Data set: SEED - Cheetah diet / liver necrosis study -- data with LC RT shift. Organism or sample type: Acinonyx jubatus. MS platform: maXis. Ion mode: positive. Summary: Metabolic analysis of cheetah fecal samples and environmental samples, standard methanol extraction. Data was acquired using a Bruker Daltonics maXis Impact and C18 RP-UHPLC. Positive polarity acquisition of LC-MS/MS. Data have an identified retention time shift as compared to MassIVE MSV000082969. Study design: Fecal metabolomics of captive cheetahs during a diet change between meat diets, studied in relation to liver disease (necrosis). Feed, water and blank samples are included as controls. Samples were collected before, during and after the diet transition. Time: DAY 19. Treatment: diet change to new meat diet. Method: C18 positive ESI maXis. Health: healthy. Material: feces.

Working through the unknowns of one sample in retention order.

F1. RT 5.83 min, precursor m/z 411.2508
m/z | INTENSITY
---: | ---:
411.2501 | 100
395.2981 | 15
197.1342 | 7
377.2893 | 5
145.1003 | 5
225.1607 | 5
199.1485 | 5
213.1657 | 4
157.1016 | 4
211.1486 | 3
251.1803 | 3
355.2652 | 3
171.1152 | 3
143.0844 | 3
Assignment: Tentative composition C24H36NaO4+.
Structure candidates for C24H36O4 [M+Na]+, most likely first: Bolandiol dipropionate, CCC(=O)OC1C=C2CCC3C(CCC4(C)C(OC(=O)CC)CCC34)C2CC1, p=0.27 | C=CC1(C)CCC2C(=CCC3C(C)(COC(C)=O)CC(OC(C)=O)CC23C)C1, p=0.03 | none of these, p=0.70
Peaks: 145.1003 = C11H13+ | 157.1016 = C12H13+ | 199.1485 = C15H19+ | 211.1486 = C16H19+ | 251.1803 = C19H23+ | 411.2501 = C24H36NaO4+ (precursor)

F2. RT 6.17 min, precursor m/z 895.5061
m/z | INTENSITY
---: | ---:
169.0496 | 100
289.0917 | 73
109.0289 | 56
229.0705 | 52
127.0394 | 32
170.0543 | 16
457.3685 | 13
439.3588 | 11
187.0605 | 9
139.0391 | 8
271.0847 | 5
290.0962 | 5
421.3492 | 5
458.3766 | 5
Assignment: C47H75O16+; most likely C47H74O16 as [M+H]+. No structure assigned. Likely class: Prenol lipids.
Peaks: 109.0289 = C6H5O2+ | 127.0394 = C6H7O3+ | 139.0391 = C7H7O3+ | 169.0496 = C8H9O4+ | 187.0605 = C8H11O5+ | 229.0705 = C10H13O6+ | 289.0917 = C12H17O8+ | 439.3588 = C30H47O2+ | 457.3685 = C30H49O3+

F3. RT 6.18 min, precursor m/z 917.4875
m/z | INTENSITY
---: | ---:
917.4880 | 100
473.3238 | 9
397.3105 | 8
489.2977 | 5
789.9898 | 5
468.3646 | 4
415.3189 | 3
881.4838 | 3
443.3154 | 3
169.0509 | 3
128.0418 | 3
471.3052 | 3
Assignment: Tentative composition C47H74NaO16+. A better scan would help confirm this.
Peaks: 397.3105 = C27H41O2+ | 415.3189 = C25H44NaO3+ | 443.3154 = C28H43O4+ | 471.3052 = C36H39+ | 473.3238 = C27H46NaO5+ | 489.2977 = C30H42NaO4+ | 917.4880 = C47H74NaO16+ (precursor)

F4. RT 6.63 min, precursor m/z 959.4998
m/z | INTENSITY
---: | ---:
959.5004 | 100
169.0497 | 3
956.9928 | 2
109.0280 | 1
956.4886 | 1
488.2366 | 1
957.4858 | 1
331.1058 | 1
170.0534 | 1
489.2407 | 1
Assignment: C49H76NaO17+; most likely C49H76O17 as [M+Na]+. No structure assigned. This ion alone may not settle the call.
Peaks: 109.0280 = C6H5O2+ | 169.0497 = C8H9O4+ | 959.5004 = C49H76NaO17+ (precursor)

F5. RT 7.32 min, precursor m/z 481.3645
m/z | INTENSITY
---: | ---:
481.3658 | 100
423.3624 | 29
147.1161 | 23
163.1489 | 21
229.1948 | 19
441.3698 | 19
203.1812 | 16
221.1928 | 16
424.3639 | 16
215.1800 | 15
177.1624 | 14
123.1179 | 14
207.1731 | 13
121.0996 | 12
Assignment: C30H50NaO3+; most likely C30H50O3 as [M+Na]+. No structure assigned.
Peaks: 123.1179 = C9H15+ | 147.1161 = C11H15+ | 163.1489 = C12H19+ | 207.1731 = C12H24NaO+ | 215.1800 = C16H23+ | 229.1948 = C17H25+ | 423.3624 = C30H47O+ (loss of H3NaO2) | 481.3658 = C30H50NaO3+ (precursor)

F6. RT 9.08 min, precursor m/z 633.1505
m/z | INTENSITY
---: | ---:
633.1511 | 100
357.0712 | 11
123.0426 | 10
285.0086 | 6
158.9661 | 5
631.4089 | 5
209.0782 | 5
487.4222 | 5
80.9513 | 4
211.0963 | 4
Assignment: Reads as siloxane background ion. A better scan would help confirm this.

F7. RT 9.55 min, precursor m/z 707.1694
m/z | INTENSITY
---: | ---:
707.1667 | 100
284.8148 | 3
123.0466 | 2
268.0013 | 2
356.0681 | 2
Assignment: Reads as siloxane background ion. A better scan would help confirm this.

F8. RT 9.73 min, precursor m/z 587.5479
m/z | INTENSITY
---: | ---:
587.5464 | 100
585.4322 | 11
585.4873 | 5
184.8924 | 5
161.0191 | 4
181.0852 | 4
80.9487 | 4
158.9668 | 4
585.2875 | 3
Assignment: Ion formula C36H72N2NaO2+; adduct and structure open. This ion alone may not settle the call.
